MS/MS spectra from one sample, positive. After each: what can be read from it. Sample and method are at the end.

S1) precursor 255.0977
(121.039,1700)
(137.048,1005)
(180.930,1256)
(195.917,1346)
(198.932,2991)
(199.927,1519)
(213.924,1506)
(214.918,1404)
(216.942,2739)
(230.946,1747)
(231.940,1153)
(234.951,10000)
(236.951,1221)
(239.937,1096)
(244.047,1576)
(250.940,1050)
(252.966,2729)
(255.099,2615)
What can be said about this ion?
Tentative composition C11H15N2O5+. This spectrum alone may not be enough to confirm it. Much of the strong signal is not assigned to this ion. RT 43 s.

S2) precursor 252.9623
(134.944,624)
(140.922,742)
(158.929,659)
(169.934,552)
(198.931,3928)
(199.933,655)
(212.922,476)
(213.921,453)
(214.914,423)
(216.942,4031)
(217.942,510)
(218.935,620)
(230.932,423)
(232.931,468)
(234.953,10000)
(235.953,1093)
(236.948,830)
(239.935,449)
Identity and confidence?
Reads as inorganic or metal-containing ion. RT 50 s.

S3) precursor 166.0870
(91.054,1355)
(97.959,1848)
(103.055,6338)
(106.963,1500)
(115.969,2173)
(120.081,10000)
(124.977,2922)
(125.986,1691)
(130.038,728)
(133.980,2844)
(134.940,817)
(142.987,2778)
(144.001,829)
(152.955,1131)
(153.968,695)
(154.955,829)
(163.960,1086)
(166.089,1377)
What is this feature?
Losses from the precursor: CH2O2 to 120.081, C2H5NO2 to 91.054. Candidate ion formulas, none certain: C9H12NO2+ 0.43. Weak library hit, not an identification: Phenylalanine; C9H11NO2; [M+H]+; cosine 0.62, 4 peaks. RT 61 s.

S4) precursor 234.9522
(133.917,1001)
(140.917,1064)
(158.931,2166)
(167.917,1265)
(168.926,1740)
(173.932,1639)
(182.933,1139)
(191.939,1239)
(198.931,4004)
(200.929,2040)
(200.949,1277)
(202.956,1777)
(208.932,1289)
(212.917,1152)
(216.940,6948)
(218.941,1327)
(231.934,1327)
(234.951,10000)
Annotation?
Losses from the precursor: H2O to 216.940, 2 H2O to 198.931. No formula scored well. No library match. RT 68 s.

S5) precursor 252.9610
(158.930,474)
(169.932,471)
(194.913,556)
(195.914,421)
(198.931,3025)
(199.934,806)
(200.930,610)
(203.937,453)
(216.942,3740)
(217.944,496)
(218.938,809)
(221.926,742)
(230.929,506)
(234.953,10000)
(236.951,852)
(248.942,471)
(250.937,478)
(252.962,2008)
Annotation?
Reads as inorganic or metal-containing ion. RT 81 s.

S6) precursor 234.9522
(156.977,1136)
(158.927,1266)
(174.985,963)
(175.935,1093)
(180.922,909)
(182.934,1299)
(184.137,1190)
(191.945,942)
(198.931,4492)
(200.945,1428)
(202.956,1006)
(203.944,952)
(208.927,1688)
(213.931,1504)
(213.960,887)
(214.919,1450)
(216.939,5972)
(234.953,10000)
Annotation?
Losses from the precursor: 2 H2O to 198.931, HNCO to 191.945, 3 H2O to 180.922. No formula scored well. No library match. RT 98 s.

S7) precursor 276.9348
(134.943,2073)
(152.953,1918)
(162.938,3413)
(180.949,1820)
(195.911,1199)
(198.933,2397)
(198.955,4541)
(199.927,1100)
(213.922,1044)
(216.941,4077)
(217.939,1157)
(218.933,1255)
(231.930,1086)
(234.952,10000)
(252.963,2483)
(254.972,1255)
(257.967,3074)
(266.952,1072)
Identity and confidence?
Reads as inorganic or metal-containing ion. This scan alone may not settle the call. RT 105 s.

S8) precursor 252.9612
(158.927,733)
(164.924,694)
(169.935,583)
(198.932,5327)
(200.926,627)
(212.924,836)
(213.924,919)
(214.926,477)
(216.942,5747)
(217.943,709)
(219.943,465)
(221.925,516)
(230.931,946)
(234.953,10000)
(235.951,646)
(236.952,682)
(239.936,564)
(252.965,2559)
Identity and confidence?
Reads as inorganic or metal-containing ion. RT 113 s.

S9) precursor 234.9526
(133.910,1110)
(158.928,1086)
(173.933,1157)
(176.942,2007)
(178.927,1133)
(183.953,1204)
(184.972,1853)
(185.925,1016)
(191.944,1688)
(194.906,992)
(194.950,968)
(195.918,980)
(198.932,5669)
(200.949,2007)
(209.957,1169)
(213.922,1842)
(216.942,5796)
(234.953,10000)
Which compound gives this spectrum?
Losses from the precursor: H2O to 216.942, 2 H2O to 198.932. No formula scored well. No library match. RT 130 s.

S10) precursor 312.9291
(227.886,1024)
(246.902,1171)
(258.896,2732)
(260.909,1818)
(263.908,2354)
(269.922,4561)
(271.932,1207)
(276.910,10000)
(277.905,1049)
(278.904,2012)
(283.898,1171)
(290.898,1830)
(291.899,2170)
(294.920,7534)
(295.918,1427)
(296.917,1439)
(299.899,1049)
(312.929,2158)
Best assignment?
Losses from the precursor: H2O to 294.920, 2 H2O to 276.910, HNCO to 269.922, 3 H2O to 258.896. No formula scored well. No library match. RT 135 s.

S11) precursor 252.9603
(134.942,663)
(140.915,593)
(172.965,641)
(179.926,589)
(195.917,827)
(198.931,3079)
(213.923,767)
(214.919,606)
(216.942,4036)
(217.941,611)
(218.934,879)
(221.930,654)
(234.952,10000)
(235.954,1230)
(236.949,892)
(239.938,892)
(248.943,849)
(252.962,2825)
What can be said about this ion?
Reads as inorganic or metal-containing ion. RT 144 s.

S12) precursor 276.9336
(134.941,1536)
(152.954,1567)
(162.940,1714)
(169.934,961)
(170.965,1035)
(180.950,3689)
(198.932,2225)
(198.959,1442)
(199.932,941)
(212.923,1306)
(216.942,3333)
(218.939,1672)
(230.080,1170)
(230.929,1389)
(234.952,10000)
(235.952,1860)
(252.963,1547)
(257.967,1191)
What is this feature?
Reads as inorganic or metal-containing ion. RT 154 s.

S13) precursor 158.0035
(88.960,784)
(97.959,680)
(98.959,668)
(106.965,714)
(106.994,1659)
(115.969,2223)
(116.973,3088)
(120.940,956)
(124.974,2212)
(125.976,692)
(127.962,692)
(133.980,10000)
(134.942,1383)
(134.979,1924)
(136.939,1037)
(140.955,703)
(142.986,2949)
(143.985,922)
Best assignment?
Reads as inorganic or metal-containing ion. RT 157 s.

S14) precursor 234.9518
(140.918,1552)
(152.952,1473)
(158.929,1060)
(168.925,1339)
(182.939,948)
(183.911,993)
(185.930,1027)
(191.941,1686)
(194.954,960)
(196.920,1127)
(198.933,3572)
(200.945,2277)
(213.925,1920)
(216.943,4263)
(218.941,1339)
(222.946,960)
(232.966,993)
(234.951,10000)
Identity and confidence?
Losses from the precursor: H2O to 216.943, 2 H2O to 198.933. No formula scored well. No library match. RT 163 s.

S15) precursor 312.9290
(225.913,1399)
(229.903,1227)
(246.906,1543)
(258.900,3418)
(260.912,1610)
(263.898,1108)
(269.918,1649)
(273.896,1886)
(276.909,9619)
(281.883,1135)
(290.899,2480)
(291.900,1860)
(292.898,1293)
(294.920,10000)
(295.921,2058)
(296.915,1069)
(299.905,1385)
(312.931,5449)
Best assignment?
Losses from the precursor: H2O to 294.920, 2 H2O to 276.909, 3 H2O to 258.900. No formula scored well. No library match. RT 166 s.

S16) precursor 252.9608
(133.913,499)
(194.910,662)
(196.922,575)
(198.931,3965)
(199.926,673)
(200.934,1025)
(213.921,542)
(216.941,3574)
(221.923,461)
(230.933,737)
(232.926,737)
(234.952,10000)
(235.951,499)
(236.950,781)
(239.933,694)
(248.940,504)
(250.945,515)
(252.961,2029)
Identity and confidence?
Reads as inorganic or metal-containing ion. This scan alone may not settle the call. RT 176 s.

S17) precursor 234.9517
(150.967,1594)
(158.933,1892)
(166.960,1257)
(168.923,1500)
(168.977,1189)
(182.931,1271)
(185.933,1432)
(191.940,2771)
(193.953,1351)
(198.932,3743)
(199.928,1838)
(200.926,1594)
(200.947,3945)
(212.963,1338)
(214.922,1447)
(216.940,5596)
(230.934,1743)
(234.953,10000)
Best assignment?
Losses from the precursor: H2O to 216.940, 2 H2O to 198.932. No formula scored well. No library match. RT 195 s.

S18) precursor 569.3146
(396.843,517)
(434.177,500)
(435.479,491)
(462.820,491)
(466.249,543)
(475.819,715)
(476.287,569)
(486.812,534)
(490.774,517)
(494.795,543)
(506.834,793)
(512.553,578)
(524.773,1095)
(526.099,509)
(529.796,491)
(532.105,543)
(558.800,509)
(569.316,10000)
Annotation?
Tentative composition C24H50NaO13+. This ion alone may not settle the call. RT 206 s.

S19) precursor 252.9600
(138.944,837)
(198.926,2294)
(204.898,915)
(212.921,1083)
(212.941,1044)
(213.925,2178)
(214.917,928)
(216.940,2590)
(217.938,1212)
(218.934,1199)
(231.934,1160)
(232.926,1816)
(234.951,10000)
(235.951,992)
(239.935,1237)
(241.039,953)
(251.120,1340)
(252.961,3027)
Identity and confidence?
Losses from the precursor: H2O to 234.951, 2 H2O to 216.940. No formula scored well. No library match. RT 207 s.

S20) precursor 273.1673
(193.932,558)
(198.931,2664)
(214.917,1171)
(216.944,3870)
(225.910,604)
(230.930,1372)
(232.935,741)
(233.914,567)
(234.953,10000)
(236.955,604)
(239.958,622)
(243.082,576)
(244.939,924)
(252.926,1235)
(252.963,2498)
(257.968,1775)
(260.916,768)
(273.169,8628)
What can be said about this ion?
Reads as inorganic or metal-containing ion. This scan alone may not settle the call. RT 217 s.

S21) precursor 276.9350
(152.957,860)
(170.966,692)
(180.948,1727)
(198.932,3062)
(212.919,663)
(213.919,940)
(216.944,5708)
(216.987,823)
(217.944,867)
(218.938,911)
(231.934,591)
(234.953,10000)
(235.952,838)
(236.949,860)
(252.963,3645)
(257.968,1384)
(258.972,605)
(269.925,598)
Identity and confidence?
Reads as inorganic or metal-containing ion. RT 222 s.

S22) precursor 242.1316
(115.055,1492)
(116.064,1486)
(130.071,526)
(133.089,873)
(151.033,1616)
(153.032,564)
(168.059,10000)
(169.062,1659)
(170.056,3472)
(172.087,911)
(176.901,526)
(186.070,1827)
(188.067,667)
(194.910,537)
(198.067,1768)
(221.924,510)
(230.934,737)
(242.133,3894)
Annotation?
[M+H]+ of C13H20ClNO, probably threo-Dihydrobupropion, CC(NC(C)(C)C)C(O)c1cccc(Cl)c1. Class: Benzene and substituted derivatives. RT 231 s.
Structure candidates for C13H20ClNO [M+H]+, most likely first: threo-Dihydrobupropion, CC(NC(C)(C)C)C(O)c1cccc(Cl)c1, p=0.88; none of these, p=0.12
Fragment ions: m/z 115.055 C9H7+; m/z 168.059 C9H11ClN+; m/z 172.087 C9H15ClN+; m/z 186.070 C9H13ClNO+ (piece *NC(C)C(O)c1cccc(Cl)c1); m/z 198.067 C10H13ClNO+; m/z 242.133 precursor

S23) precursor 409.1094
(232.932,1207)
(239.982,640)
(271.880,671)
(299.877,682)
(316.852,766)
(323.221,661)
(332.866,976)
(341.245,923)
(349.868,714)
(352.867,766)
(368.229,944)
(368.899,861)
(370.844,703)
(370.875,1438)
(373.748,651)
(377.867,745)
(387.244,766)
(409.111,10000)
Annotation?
Composition C22H18N4NaOS+; not identified further. This ion alone may not settle the call. RT 237 s.

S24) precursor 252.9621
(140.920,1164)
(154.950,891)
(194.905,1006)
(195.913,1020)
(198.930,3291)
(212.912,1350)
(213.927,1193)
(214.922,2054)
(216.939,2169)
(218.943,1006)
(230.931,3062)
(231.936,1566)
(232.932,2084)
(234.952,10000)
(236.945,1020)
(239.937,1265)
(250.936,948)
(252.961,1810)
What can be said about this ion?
Losses from the precursor: H2O to 234.952, 3 H2O to 198.930. No formula scored well. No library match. RT 240 s.

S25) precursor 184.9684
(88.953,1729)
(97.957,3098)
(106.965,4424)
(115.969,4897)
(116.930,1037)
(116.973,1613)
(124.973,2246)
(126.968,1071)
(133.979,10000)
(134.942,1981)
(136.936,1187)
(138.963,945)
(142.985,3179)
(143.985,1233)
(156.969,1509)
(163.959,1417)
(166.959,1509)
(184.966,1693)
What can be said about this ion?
Reads as inorganic or metal-containing ion. RT 243 s.

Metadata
Mass spectrometer: maXis
Preparation in this study: Tooth scrapings extracted with 2:1:1 methanol-acetonitrile-water, sonicated, dried, redissolved in 80% methanol; UPLC Kinetex C18, maXis Q-TOF, positive ESI, m/z 50-2000, data-dependent MS/MS.
Sample: clinical group: chronic periodontitis; method: C18 reversed-phase UPLC, maXis Q-TOF, positive ESI; time: month 3 (visit 3)
Project: Periodontitis
